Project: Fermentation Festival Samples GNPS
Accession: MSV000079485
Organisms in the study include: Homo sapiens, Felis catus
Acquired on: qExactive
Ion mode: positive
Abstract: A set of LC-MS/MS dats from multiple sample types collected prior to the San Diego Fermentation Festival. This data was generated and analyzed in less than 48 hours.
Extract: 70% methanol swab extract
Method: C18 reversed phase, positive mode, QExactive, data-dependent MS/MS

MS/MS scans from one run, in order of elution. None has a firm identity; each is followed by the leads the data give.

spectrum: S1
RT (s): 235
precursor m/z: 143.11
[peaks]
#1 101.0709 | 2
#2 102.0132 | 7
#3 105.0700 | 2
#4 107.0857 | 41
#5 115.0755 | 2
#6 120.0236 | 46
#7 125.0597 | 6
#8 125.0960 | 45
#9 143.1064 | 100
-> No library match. No confident formula.

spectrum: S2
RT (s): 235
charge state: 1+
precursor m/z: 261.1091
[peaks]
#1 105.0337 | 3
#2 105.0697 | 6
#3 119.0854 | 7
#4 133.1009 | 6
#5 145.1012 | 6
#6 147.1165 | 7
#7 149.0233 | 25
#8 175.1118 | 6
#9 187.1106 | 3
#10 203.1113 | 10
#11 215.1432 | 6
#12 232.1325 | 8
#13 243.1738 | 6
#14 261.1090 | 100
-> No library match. No confident formula. By mass alone: 147.1165 C11H15+, 145.1012 C11H13+, 133.1009 C10H13+, 119.0854 C9H11+, 105.0697 C8H9+.

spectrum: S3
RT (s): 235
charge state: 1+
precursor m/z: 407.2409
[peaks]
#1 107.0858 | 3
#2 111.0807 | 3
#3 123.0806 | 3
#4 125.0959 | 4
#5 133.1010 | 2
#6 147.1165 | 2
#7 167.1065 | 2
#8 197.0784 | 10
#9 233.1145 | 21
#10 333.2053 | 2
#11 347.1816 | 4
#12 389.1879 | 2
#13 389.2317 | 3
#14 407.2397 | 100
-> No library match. No confident formula. By mass alone: 147.1165 C11H15+, 133.1010 C10H13+, 123.0806 C8H11O+, 111.0807 C7H11O+, 107.0858 C8H11+.

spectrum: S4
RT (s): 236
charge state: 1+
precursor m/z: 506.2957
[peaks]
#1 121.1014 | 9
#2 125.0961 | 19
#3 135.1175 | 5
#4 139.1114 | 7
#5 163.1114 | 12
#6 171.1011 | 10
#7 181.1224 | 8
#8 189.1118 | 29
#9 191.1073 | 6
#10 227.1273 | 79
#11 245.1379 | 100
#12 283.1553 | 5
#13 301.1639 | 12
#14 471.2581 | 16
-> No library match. No confident formula. By mass alone: 125.0961 C8H13O+, 121.1014 C9H13+.

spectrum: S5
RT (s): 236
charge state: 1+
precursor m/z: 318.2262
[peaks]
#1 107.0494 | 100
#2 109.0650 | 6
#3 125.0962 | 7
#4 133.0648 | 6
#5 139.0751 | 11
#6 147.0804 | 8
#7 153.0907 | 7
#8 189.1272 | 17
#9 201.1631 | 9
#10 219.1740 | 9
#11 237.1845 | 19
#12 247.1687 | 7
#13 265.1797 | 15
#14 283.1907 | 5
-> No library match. No confident formula. By mass alone: 125.0962 C8H13O+, 109.0650 C7H9O+, 107.0494 C7H7O+.

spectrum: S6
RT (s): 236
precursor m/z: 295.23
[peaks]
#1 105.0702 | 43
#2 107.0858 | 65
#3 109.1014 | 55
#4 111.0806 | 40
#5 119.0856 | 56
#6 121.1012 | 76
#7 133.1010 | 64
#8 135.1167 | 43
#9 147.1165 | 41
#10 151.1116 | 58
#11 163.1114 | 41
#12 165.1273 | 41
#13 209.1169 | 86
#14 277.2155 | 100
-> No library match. No confident formula.

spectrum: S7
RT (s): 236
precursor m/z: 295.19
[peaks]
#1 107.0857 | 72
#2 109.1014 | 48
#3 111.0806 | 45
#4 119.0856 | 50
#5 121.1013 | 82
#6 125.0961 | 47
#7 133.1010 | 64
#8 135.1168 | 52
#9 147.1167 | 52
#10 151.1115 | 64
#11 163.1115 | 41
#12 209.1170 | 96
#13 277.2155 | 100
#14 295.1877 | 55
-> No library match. No confident formula. By mass alone: 147.1167 C11H15+, 135.1168 C10H15+, 133.1010 C10H13+, 125.0961 C8H13O+, 121.1013 C9H13+, 119.0856 C9H11+, 111.0806 C7H11O+, 109.1014 C8H13+, 107.0857 C8H11+.

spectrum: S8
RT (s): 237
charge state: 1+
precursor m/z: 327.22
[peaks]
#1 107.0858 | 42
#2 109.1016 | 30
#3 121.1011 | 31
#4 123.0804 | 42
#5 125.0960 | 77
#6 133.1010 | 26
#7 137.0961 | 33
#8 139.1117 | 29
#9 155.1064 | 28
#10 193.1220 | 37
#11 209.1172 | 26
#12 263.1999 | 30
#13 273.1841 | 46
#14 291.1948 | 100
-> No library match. No confident formula. By mass alone: 137.0961 C9H13O+, 133.1010 C10H13+, 123.0804 C8H11O+, 121.1011 C9H13+, 109.1016 C8H13+, 107.0858 C8H11+.

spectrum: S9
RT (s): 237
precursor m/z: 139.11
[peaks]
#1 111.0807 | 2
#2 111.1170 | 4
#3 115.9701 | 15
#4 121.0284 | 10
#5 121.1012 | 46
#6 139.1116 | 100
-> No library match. No confident formula. By mass alone: 121.1012 C9H13+, 111.1170 C8H15+, 111.0807 C7H11O+.

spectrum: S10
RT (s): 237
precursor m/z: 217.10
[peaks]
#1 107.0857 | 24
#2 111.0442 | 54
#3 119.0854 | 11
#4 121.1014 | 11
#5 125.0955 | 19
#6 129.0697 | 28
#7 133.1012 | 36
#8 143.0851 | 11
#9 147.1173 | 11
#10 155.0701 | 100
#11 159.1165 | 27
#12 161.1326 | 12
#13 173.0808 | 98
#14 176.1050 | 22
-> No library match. No confident formula. By mass alone: 143.0851 C11H11+, 129.0697 C10H9+, 121.1014 C9H13+, 111.0442 C6H7O2+, 107.0857 C8H11+.

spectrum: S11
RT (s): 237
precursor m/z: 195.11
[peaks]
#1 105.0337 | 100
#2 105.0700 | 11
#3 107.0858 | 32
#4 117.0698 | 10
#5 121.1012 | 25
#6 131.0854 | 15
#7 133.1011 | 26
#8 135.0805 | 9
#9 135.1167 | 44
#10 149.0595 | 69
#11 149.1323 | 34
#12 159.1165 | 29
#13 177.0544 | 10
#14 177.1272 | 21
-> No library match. No confident formula.

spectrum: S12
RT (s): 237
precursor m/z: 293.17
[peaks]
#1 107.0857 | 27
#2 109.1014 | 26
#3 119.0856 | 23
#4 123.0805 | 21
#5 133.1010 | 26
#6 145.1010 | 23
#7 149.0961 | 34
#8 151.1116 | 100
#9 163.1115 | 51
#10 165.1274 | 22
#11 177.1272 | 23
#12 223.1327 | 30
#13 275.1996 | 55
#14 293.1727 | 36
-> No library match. No confident formula. By mass alone: 165.1274 C11H17O+, 149.0961 C10H13O+, 145.1010 C11H13+, 133.1010 C10H13+, 123.0805 C8H11O+, 119.0856 C9H11+, 109.1014 C8H13+, 107.0857 C8H11+.

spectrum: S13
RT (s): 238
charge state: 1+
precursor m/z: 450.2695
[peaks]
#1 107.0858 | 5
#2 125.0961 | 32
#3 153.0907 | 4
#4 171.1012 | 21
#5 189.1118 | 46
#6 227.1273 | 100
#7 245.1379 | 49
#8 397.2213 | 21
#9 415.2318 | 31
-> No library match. No confident formula. By mass alone: 125.0961 C8H13O+.

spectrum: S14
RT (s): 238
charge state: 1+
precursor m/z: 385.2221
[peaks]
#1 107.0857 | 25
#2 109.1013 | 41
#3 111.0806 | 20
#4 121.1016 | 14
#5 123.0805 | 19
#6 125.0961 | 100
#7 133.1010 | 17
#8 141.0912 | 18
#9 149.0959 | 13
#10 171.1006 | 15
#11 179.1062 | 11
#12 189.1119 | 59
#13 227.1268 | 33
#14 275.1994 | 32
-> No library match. No confident formula. By mass alone: 141.0912 C8H13O2+, 133.1010 C10H13+, 125.0961 C8H13O+, 123.0805 C8H11O+, 121.1016 C9H13+, 111.0806 C7H11O+, 109.1013 C8H13+, 107.0857 C8H11+.

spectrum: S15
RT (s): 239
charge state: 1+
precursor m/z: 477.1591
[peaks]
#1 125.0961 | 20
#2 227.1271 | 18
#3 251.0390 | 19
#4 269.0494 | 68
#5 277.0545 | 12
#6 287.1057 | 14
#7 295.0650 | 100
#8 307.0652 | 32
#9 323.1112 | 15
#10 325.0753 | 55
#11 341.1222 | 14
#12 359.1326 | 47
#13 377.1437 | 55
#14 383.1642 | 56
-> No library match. No confident formula. By mass alone: 125.0961 C8H13O+.

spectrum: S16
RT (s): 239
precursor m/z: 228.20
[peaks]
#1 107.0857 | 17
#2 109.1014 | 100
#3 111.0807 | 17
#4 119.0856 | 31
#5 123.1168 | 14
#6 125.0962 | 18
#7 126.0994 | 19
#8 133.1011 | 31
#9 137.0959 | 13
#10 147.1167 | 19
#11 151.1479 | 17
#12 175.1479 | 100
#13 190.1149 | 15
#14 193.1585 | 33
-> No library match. No confident formula.

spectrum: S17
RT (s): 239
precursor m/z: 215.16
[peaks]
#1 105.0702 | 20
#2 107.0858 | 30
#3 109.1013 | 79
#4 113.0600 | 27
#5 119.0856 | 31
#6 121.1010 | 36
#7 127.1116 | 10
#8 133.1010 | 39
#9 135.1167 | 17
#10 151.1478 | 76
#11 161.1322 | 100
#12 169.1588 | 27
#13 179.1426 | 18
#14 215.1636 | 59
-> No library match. No confident formula.

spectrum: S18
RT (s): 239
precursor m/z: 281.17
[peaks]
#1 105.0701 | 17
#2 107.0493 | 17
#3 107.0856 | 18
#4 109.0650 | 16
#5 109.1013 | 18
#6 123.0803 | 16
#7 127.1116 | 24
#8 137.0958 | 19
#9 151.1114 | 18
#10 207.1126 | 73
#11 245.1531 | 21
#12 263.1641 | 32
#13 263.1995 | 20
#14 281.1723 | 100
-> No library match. No confident formula. By mass alone: 109.1013 C8H13+, 109.0650 C7H9O+, 107.0856 C8H11+, 107.0493 C7H7O+, 105.0701 C8H9+.

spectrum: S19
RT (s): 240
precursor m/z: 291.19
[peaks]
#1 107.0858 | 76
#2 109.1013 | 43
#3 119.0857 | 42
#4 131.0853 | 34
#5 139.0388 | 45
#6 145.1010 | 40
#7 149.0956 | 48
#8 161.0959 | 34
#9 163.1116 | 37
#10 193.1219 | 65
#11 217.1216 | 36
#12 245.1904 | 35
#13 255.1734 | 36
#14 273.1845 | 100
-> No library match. No confident formula. By mass alone: 145.1010 C11H13+, 131.0853 C10H11+, 119.0857 C9H11+, 109.1013 C8H13+, 107.0858 C8H11+.

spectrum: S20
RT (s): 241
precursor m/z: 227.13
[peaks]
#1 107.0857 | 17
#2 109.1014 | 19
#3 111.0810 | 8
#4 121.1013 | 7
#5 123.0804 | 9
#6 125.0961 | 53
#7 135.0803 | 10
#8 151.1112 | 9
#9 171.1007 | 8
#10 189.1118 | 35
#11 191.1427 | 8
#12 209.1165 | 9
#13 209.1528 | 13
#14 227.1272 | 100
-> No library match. No confident formula. By mass alone: 121.1013 C9H13+, 111.0810 C7H11O+, 109.1014 C8H13+, 107.0857 C8H11+.

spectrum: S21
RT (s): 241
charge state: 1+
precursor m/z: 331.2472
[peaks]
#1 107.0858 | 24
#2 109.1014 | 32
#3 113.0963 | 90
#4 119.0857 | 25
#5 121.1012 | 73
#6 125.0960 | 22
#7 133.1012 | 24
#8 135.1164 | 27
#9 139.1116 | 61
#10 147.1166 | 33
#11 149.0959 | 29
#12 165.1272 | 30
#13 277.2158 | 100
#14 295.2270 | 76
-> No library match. No confident formula. By mass alone: 133.1012 C10H13+, 121.1012 C9H13+, 119.0857 C9H11+, 113.0963 C7H13O+, 109.1014 C8H13+, 107.0858 C8H11+.

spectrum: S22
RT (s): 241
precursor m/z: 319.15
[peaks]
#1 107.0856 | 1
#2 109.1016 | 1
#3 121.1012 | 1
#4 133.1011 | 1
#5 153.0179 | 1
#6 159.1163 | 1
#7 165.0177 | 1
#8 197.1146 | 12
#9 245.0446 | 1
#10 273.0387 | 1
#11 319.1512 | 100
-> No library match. No confident formula. By mass alone: 133.1011 C10H13+, 121.1012 C9H13+, 109.1016 C8H13+.

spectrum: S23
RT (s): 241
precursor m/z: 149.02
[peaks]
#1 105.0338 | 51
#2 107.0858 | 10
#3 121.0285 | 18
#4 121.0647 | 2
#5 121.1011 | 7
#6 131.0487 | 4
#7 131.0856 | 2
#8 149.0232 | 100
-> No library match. No confident formula.

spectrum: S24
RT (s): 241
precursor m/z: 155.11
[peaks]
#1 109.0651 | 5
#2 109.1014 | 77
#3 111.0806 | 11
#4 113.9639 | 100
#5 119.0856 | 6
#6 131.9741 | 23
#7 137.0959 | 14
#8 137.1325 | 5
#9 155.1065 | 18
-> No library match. No confident formula.

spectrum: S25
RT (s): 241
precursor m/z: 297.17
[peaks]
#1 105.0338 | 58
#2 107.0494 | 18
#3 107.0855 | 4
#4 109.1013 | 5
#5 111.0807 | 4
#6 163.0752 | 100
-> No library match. No confident formula. By mass alone: 109.1013 C8H13+, 107.0494 C7H7O+.

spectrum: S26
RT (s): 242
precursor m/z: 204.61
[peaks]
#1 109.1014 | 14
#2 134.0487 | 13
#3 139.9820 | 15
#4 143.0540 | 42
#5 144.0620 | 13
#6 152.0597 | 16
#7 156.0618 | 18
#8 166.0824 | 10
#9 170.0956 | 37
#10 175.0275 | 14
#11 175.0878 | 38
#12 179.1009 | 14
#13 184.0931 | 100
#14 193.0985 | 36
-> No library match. No confident formula.

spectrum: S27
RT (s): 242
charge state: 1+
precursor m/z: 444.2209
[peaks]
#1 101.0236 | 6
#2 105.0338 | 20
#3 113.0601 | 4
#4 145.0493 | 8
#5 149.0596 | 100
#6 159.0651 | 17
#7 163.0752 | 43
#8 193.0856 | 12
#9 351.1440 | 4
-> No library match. No confident formula. By mass alone: 101.0236 C4H5O3+.

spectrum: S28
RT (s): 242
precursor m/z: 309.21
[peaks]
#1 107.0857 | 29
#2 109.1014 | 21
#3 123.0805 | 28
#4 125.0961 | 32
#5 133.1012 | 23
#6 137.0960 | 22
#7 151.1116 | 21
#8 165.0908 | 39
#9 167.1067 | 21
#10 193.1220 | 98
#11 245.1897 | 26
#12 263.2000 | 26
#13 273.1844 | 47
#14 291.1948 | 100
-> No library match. No confident formula. By mass alone: 133.1012 C10H13+, 109.1014 C8H13+, 107.0857 C8H11+.

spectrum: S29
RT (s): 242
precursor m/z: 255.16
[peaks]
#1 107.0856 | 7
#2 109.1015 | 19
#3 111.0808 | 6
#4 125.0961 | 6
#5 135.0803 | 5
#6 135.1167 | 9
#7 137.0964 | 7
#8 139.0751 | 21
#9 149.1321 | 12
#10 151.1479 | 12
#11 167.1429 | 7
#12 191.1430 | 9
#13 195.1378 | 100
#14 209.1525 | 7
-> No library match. No confident formula. By mass alone: 151.1479 C11H19+, 149.1321 C11H17+, 137.0964 C9H13O+, 135.1167 C10H15+, 125.0961 C8H13O+, 111.0808 C7H11O+, 109.1015 C8H13+, 107.0856 C8H11+.
